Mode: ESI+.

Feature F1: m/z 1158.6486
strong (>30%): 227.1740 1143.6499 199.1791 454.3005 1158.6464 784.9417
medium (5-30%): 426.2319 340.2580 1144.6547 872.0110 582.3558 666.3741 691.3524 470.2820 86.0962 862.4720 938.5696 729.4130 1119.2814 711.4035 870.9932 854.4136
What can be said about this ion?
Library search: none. No confident formula. Fragments with one fitting formula: 86.0962 C5H12N+. Observed at 4.3 min.

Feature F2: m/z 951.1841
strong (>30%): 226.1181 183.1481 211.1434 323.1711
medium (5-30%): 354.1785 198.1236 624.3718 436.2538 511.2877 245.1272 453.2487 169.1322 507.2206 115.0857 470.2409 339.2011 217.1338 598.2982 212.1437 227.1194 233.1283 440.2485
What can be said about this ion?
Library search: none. No confident formula. Observed at 5.0 min.

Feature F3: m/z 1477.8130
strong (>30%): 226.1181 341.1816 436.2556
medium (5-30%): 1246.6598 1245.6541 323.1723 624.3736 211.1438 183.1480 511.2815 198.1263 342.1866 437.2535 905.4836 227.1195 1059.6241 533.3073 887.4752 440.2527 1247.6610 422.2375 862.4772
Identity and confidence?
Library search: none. No confident formula. Observed at 5.0 min.

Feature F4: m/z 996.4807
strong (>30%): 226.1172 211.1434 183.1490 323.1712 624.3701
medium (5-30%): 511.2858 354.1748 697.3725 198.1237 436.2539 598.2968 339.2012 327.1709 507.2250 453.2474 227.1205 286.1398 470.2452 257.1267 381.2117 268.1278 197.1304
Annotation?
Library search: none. No confident formula. Observed at 5.1 min.

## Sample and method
Sample origin: Homo sapiens
Mass spectrometer: maXis
Sample: clinical group: healthy; method: positive ESI, C18 RP-UPLC, maXis Impact, 5 uL injection; extract: methanol-water (4:1); material: breast milk
Tags: breast milk, GNPS, SEED CMI
Accession: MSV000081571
